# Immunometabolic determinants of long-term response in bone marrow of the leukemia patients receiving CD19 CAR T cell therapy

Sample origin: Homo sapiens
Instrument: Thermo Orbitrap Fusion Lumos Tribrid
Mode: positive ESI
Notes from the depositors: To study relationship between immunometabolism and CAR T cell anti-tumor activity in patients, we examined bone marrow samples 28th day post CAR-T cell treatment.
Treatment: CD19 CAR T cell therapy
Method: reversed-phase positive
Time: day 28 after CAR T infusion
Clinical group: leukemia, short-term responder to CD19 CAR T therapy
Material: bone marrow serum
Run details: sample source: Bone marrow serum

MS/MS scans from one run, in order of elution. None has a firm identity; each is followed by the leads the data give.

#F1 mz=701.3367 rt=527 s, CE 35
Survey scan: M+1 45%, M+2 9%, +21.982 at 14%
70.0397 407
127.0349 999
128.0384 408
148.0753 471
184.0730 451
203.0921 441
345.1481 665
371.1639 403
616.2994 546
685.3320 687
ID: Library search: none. Formula: undetermined. Fragments with one fitting formula: 70.0397 C2H4N3+.

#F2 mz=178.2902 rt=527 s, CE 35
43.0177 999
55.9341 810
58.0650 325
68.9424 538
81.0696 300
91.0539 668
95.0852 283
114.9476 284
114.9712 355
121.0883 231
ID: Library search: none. Formula: undetermined.

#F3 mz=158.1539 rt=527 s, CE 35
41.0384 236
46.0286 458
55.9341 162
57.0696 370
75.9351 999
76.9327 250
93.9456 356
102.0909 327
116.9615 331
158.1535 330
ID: Tentative composition C9H20NO+. Much of the strong signal is not assigned to this ion.

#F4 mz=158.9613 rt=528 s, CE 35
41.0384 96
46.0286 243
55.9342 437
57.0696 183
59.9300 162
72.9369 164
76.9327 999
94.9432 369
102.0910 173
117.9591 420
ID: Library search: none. Formula: undetermined.

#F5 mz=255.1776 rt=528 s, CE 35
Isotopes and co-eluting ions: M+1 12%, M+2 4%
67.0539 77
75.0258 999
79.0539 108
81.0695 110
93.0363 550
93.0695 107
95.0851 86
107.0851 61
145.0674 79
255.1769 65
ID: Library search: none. Ranked ion formulas (unconfirmed): C15H27OS+ (score 0.90, explains 96%). Assuming C15H27OS+: peaks explained: 145.0674 C7H13OS+, 107.0851 C8H11+, 95.0851 C7H11+, 93.0695 C7H9+, 93.0363 C3H9OS+, 81.0695 C6H9+, 79.0539 C6H7+, 75.0258 C3H7S+, 67.0539 C5H7+.

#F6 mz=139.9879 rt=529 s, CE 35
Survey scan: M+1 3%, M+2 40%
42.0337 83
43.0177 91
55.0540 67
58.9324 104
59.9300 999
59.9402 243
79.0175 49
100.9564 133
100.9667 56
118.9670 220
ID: Reads as inorganic or metal-containing ion. Confidence 0.80.

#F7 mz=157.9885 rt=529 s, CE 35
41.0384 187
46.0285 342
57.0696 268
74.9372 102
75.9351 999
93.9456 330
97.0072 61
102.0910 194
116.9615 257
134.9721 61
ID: Reads as inorganic or metal-containing ion. A better scan would help confirm this. Confidence 0.78.

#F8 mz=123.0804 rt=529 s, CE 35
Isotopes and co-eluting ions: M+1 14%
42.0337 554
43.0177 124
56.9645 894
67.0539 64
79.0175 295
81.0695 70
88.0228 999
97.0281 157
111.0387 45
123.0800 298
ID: Ion C8H11O+, likely [M+H]+ of C8H10O; structure open. Much of the strong signal is not assigned to this ion.

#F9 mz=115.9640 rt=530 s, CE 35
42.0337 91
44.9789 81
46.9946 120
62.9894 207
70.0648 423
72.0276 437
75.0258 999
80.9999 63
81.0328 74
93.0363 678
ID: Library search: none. Formula: undetermined.

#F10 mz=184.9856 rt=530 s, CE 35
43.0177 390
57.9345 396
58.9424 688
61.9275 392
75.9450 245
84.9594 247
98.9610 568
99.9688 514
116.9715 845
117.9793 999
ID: Reads as inorganic or metal-containing ion. Confidence 0.80.

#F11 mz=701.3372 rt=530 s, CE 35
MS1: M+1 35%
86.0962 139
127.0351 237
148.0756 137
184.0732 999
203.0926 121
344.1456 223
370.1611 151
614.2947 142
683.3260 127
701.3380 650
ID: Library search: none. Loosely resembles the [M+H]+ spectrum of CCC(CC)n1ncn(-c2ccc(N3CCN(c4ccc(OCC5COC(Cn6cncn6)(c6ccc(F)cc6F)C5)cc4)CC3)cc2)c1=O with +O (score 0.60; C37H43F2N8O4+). Formula: undetermined. Fragments with one fitting formula: 86.0962 C5H12N+.

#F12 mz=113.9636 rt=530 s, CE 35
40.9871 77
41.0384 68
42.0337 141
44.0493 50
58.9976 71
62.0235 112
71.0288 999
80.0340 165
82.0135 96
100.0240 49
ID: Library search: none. Formula: undetermined.

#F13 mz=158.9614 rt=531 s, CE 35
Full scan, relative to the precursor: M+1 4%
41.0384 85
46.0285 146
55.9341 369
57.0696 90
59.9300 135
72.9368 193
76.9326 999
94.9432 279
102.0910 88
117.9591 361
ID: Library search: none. Formula: undetermined.

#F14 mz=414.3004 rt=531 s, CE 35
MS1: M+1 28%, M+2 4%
76.0390 999 C2H6NO2+
81.0695 387 C6H9+
95.0851 410 C7H11+
107.0851 456 C8H11+
119.0852 410 C9H11+
135.1164 355 C10H15+
158.0807 428 C7H12NO3+
202.1665 399
216.1821 439
340.2708 434
ID: Tentative composition C26H40NO3+. May be an in-source fragment. Confidence 0.80.

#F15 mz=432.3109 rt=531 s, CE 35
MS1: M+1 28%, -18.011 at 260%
76.0390 999 C2H6NO2+
81.0696 500 C6H9+
95.0851 505 C7H11+
97.0645 419 C6H9O+
105.0694 378 C8H9+
119.0850 380 C9H11+
121.1007 477 C9H13+
147.1164 393 C11H15+
158.0807 495 C7H12NO3+
415.3023 920
ID: [M+H-H2O]+ of C26H43NO5; probably Glycoursodeoxycholic acid, CC(CCC(=O)NCC(=O)O)C1CCC2C3C(O)CC4CC(O)CCC4(C)C3CCC12C or a near isomer. Class: Steroids and steroid derivatives. Confidence 0.89.
Structure candidates, most likely first: 20% Glycoursodeoxycholic acid, CC(CCC(=O)NCC(=O)O)C1CCC2C3C(O)CC4CC(O)CCC4(C)C3CCC12C as [M+H-H2O]+; 9% CC(CCC(=O)NCC(=O)O)C1CCC2C3CC=C4CC(O)CCC4(C)C3CCC12C as [M+H]+; 5% Glycohyodeoxycholic acid, CC(CCC(=O)NCC(=O)O)C1CCC2C3CC(O)C4CC(O)CCC4(C)C3CCC12C as [M+H-H2O]+; 66% something else

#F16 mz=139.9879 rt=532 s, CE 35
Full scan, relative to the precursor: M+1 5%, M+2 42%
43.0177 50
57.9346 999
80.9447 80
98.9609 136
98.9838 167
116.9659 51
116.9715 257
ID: Reads as inorganic or metal-containing ion. Confidence 0.80.

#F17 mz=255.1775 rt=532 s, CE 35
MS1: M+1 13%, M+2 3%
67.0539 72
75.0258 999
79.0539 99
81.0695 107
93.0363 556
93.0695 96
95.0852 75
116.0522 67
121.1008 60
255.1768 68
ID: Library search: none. Ranked ion formulas (unconfirmed): C15H27OS+ (score 0.86, explains 96%). Assuming C15H27OS+: main product ions: 121.1008 C9H13+, 95.0852 C7H11+, 93.0695 C7H9+, 93.0363 C3H9OS+, 81.0695 C6H9+, 79.0539 C6H7+, 75.0258 C3H7S+, 67.0539 C5H7+.

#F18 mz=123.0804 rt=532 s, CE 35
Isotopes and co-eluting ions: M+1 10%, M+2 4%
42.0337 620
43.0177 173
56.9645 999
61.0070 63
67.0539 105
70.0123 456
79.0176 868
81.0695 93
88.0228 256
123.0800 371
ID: Ion C8H11O+, likely [M+H]+ of C8H10O; structure open. Much of the strong signal is not assigned to this ion.

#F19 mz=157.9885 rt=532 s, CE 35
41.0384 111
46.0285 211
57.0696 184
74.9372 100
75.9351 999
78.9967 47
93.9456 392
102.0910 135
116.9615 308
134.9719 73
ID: Reads as inorganic or metal-containing ion. Confidence 0.80.

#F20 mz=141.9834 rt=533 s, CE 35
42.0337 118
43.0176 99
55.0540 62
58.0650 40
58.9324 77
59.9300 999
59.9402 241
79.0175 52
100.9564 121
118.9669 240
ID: Reads as inorganic or metal-containing ion. Confidence 0.80.

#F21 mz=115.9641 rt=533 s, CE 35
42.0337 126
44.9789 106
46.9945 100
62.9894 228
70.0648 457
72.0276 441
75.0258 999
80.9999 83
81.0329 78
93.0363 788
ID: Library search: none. Formula: undetermined.

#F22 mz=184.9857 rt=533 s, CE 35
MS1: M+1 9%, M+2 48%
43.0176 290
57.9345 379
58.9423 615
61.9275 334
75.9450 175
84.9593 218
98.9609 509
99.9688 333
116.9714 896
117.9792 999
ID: Reads as inorganic or metal-containing ion. Confidence 0.80.

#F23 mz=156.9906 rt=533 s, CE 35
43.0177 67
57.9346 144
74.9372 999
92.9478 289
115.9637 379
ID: Reads as inorganic or metal-containing ion. Confidence 0.80.

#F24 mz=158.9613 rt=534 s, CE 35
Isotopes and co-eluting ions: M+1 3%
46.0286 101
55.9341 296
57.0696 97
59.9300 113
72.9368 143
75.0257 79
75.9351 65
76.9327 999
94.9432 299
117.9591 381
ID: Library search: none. Formula: undetermined.

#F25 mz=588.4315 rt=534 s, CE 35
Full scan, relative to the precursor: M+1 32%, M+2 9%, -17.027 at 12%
87.0437 100 C4H7O2+
89.0593 999 C4H9O2+
101.0957 194 C6H13O+
103.0386 105 C4H7O3+
103.0750 87 C5H11O2+
104.1066 124
131.1062 107 C7H15O2+
133.0853 98 C6H13O3+
145.1219 361 C8H17O2+
189.1480 151 C10H21O3+
ID: Tentatively CCCCOCCOCCOCCOCCOCCOCCOCCOCCOCCOCCOCCCC (C28H58O11, [M+NH4]+). Class: Organooxygen compounds. Confidence 0.64.
Structure candidates for C28H58O11 [M+NH4]+, most likely first: 64% CCCCOCCOCCOCCOCCOCCOCCOCCOCCOCCOCCOCCCC; 36% something else

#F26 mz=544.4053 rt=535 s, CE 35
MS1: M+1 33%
86.0961 122
87.0438 137 C4H7O2+
89.0594 999 C4H9O2+
101.0957 190 C6H13O+
104.1066 641
131.1063 136 C7H15O2+
145.1219 513 C8H17O2+
184.0730 130 C9H12O4+•
189.1480 143 C10H21O3+
203.1636 149 C11H23O3+
ID: Tentative composition C26H58NO10+. Confidence 0.72.

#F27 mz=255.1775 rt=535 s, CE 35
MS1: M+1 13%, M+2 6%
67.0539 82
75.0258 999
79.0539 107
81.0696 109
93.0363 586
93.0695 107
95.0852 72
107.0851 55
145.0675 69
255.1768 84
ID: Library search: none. Ranked ion formulas (unconfirmed): C15H27OS+ (score 0.81, explains 96%). Assuming C15H27OS+: assigned ions: 145.0675 C7H13OS+, 107.0851 C8H11+, 95.0852 C7H11+, 93.0695 C7H9+, 93.0363 C3H9OS+, 81.0696 C6H9+, 79.0539 C6H7+, 75.0258 C3H7S+, 67.0539 C5H7+.

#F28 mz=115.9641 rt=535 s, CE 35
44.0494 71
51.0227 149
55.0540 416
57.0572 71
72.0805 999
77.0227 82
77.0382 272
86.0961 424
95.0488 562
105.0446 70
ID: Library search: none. Formula: undetermined.

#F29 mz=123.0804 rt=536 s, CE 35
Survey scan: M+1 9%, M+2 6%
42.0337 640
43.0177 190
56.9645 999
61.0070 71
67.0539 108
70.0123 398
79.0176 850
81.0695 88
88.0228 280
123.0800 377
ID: Ion C8H11O+, likely [M+H]+ of C8H10O; structure open. Much of the strong signal is not assigned to this ion.

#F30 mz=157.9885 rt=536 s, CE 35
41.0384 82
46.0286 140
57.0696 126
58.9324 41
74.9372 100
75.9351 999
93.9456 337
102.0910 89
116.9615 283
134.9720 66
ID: Reads as inorganic or metal-containing ion. Confidence 0.80.

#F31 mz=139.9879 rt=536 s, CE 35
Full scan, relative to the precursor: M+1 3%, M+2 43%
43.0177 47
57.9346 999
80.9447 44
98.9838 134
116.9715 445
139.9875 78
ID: Reads as inorganic or metal-containing ion. Confidence 0.80.

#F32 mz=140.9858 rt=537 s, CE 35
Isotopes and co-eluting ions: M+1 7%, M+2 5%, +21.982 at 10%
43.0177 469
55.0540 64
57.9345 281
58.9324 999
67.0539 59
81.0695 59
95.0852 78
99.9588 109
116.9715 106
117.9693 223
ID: Reads as inorganic or metal-containing ion. Confidence 0.80.

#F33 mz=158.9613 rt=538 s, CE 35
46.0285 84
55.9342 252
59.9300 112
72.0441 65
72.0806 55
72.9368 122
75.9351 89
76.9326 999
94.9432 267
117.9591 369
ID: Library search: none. Formula: undetermined.

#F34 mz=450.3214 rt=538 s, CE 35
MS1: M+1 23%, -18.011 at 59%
59.0489 999 C3H7O+
89.0595 616
95.0853 556 C7H11+
97.0644 796 C6H9O+
109.1011 413 C8H13+
113.0595 486 C6H9O2+
123.0799 646 C8H11O+
126.9823 780
190.9443 654
414.3002 848 C26H40NO3+ (2 H2O lost)
ID: Tentative composition C26H44NO5+. Confidence 0.84.
Structure candidates for C26H43NO5 [M+H]+, most likely first: 11% glycodeoxycholic acid, CC(CCC(=O)NCC(=O)O)C1CCC2C3CCC4CC(O)CCC4(C)C3CC(O)C12C; 89% something else
